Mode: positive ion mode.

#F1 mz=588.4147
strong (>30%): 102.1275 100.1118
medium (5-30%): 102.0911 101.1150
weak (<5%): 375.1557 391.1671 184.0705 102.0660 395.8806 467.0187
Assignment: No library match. No confident formula. Low-mass fragments fit 102.1275 C6H16N+, 102.0911 C5H12NO+, 100.1118 C6H14N+. Elutes at 942 s.

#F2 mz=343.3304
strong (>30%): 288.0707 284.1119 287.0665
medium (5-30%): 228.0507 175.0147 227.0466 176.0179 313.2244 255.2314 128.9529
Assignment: Best ion formula, uncertain: C20H43N2O2+. A better scan would help confirm this. Much of the strong signal is not assigned to this ion. Elutes at 699 s.

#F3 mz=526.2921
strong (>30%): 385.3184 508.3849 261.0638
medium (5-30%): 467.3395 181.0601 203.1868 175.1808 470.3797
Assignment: Ion formula C27H45NO7P+; adduct and structure open. A better scan would help confirm this. Elutes at 935 s.

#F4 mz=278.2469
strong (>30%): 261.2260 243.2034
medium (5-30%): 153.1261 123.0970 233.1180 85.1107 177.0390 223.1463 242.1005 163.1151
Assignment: Ion formula C18H32NO+; adduct and structure open. A better scan would help confirm this. Much of the strong signal is not assigned to this ion. Elutes at 749 s.

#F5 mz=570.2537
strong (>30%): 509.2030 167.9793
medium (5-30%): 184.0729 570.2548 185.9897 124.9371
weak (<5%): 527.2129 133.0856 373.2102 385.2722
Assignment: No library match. Tentative formulas, best first: C28H46NO5P2S+ (score 0.10, explains 100%). Elutes at 954 s.

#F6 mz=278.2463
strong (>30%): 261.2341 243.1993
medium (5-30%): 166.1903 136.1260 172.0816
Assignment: Ion formula C18H32NO+; adduct and structure open. A better scan would help confirm this. Much of the strong signal is not assigned to this ion. Elutes at 830 s.

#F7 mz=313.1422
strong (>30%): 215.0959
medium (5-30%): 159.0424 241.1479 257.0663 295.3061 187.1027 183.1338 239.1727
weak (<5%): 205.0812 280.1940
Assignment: Best ion formula, uncertain: C19H21O4+. A better scan would help confirm this. Much of the strong signal is not assigned to this ion. Elutes at 768 s.

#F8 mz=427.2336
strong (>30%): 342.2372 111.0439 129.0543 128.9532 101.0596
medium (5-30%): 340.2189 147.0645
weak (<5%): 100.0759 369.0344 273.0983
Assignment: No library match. No confident formula. Low-mass fragments fit 129.0543 C6H9O3+, 111.0439 C6H7O2+, 101.0596 C5H9O2+. Elutes at 762 s.

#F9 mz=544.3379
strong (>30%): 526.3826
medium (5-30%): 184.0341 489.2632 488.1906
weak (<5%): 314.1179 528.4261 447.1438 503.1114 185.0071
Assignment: Ion formula C28H51NO7P+; adduct and structure open. A better scan would help confirm this. Much of the strong signal is not assigned to this ion. Elutes at 932 s.

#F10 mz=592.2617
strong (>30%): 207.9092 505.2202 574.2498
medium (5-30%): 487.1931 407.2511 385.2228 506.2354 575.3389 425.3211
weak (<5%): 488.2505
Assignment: Ion formula C28H44NNaO9P+; adduct and structure open. A better scan would help confirm this. Elutes at 702 s.

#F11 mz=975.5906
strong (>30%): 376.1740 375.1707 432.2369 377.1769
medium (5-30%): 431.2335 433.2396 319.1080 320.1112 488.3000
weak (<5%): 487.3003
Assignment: Best ion formula, uncertain: C58H87O8P2+. What was isolated is the M+2 isotope of that ion. Elutes at 932 s.

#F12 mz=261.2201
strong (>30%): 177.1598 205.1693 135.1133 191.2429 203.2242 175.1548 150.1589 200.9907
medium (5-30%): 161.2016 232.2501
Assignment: Ion formula C18H29O+; adduct and structure open. A better scan would help confirm this. Much of the strong signal is not assigned to this ion. Elutes at 853 s.

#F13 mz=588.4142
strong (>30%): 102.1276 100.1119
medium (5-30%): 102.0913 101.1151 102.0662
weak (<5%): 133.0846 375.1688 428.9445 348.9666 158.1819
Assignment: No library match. Tentative formulas, best first: C37H54N3O3+ (score 0.08, explains 73%). Low-mass fragments fit 102.1276 C6H16N+, 102.0913 C5H12NO+, 100.1119 C6H14N+. Elutes at 836 s.

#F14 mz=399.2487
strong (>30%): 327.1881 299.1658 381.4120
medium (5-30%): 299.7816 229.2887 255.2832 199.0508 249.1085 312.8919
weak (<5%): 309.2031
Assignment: Best ion formula, uncertain: C18H40O7P+. Much of the strong signal is not assigned to this ion. Elutes at 842 s.

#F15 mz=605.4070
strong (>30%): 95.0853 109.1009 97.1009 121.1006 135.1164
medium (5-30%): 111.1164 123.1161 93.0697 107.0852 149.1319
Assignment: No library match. Tentative formulas, best first: C32H61O8S+ (score 0.27, explains 89%). Low-mass fragments fit 149.1319 C11H17+, 135.1164 C10H15+, 123.1161 C9H15+, 121.1006 C9H13+, 111.1164 C8H15+, 109.1009 C8H13+, 107.0852 C8H11+, 97.1009 C7H13+, 95.0853 C7H11+, 93.0697 C7H9+. Elutes at 894 s.

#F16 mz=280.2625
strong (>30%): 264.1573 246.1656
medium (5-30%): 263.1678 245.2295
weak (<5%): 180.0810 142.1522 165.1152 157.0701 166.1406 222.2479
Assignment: Ion formula C18H34NO+; adduct and structure open. A better scan would help confirm this. Much of the strong signal is not assigned to this ion. Elutes at 762 s.

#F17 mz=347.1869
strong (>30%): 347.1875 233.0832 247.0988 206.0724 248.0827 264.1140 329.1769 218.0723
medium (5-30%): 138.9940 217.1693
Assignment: Ion C20H28ClN2O+, likely [M+H]+ of C20H27ClN2O; structure open. Elutes at 719 s.
Peak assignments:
  m/z 347.1875 C20H28ClN2O+ (precursor)
  m/z 329.1769 C20H26ClN2+ loss of H2O
  m/z 264.1140 C15H19ClNO+ loss of C5H9N
  m/z 248.0827 C14H15ClNO+ loss of C6H13N
  m/z 247.0988 C14H16ClN2+ loss of C6H12O
  m/z 233.0832 C13H14ClN2+ loss of C7H14O
  m/z 218.0723 C13H13ClN+ loss of C7H15NO
  m/z 217.1693 C14H21N2+ loss of C6H7ClO
  m/z 206.0724 C12H13ClN+ loss of C8H15NO
  m/z 138.9940 C7H4ClO+

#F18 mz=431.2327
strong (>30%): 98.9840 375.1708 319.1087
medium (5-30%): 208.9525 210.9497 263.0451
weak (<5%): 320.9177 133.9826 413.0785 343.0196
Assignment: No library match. Tentative formulas, best first: C25H36O4P+ (score 0.34, explains 67%). Precursor loses C4H8 to 375.1708. Elutes at 805 s.

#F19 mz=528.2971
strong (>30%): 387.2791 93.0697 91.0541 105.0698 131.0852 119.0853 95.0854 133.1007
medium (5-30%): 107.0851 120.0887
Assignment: Best ion formula, uncertain: C27H45NO7P+. What was isolated is the M+2 isotope of that ion. Elutes at 947 s.

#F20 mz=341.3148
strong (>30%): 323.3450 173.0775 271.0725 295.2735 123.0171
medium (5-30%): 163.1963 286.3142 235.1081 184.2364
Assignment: Best ion formula, uncertain: C20H41N2O2+. Elutes at 900 s.

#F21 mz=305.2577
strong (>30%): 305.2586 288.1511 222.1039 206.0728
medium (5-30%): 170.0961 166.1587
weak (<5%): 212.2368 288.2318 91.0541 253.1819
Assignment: Ion formula C19H33N2O+; adduct and structure open. A better scan would help confirm this. Elutes at 696 s.

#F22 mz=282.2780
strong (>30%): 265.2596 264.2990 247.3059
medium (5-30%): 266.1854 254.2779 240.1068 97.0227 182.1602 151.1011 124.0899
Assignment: Best ion formula, uncertain: C18H36NO+. Much of the strong signal is not assigned to this ion. Elutes at 896 s.

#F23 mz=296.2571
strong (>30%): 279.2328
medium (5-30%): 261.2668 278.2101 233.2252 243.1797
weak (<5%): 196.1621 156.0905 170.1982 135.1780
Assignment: Ion formula C18H34NO2+; adduct and structure open. A better scan would help confirm this. Elutes at 831 s.

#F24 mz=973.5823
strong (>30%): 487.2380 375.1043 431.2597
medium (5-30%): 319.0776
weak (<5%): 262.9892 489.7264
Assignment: Best ion formula, uncertain: C58H87O8P2+. A better scan would help confirm this. Elutes at 929 s.
Chance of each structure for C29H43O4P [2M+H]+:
  CC(C)(C)c1cc2c(c(C(C)(C)C)c1)OP(=O)(O)Oc1c(cc(C(C)(C)C)cc1C(C)(C)C)C2: 0.30
  something else: 0.70

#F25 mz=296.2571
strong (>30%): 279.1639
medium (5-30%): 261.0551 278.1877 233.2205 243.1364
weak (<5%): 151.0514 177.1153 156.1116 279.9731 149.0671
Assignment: Ion formula C18H34NO2+; adduct and structure open. A better scan would help confirm this. Much of the strong signal is not assigned to this ion. Elutes at 899 s.

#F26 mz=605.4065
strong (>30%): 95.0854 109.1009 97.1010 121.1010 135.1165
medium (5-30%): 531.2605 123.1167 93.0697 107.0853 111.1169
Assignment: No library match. Tentative formulas, best first: C32H61O8S+ (score 0.10, explains 79%). Low-mass fragments fit 135.1165 C10H15+, 123.1167 C9H15+, 121.1010 C9H13+, 111.1169 C8H15+, 109.1009 C8H13+, 107.0853 C8H11+, 97.1010 C7H13+, 95.0854 C7H11+, 93.0697 C7H9+. Elutes at 820 s.

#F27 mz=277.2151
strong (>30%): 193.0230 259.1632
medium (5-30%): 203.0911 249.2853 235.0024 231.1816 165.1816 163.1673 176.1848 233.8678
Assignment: Ion formula C18H29O2+; adduct and structure open. A better scan would help confirm this. Much of the strong signal is not assigned to this ion. Elutes at 750 s.

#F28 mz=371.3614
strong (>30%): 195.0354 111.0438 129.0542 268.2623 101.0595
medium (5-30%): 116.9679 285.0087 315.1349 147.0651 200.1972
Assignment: Best ion formula, uncertain: C22H47N2O2+. Much of the strong signal is not assigned to this ion. Elutes at 754 s.

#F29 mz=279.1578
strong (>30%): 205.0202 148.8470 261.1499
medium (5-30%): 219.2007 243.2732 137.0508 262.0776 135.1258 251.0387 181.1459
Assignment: Ion formula C16H23O4+; adduct and structure open. A better scan would help confirm this. Much of the strong signal is not assigned to this ion. Elutes at 812 s.

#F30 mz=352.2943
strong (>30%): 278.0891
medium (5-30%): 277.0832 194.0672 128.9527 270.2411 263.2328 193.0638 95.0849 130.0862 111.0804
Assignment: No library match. No confident formula. Low-mass fragments fit 130.0862 C6H12NO2+, 111.0804 C7H11O+, 95.0849 C7H11+. Elutes at 747 s.

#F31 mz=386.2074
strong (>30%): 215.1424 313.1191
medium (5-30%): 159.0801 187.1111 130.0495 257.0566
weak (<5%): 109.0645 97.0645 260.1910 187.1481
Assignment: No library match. Tentative formulas, best first: C19H33NO5P+ (score 0.70, explains 93%). Top candidate: [M+H]+ of C19H32NO5P. Under C19H33NO5P+: fragment formulas: 313.1191 C15H22O5P+, 257.0566 C11H14O5P+, 215.1424 C15H19O+, 187.1111 C13H15O+, 159.0801 C11H11O+, 109.0645 C7H9O+, 97.0645 C6H9O+. Elutes at 765 s.

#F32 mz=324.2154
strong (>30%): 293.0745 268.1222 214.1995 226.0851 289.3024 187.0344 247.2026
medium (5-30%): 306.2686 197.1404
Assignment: Best ion formula, uncertain: C18H30NO4+. Elutes at 786 s.

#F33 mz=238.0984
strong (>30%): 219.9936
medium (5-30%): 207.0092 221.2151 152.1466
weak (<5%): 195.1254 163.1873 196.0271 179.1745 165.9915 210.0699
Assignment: Ion formula C13H17ClNO+; adduct and structure open. A better scan would help confirm this. Much of the strong signal is not assigned to this ion. Elutes at 734 s.

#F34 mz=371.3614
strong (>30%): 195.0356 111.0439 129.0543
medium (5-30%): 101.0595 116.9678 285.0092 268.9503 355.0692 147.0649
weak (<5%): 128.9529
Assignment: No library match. No confident formula. Low-mass fragments fit 129.0543 C6H9O3+, 111.0439 C6H7O2+, 101.0595 C5H9O2+. Elutes at 977 s.

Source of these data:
Organism or sample type: Mus musculus
MS platform: LTQ Orbitrap Velos
Strain: C57BL/6J
Time: 4 days
Treatment: wild-type West Nile virus
Method: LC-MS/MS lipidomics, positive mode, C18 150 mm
Extract: MPLEx chloroform/methanol, lipid phase
Material: brain cortex
Dataset: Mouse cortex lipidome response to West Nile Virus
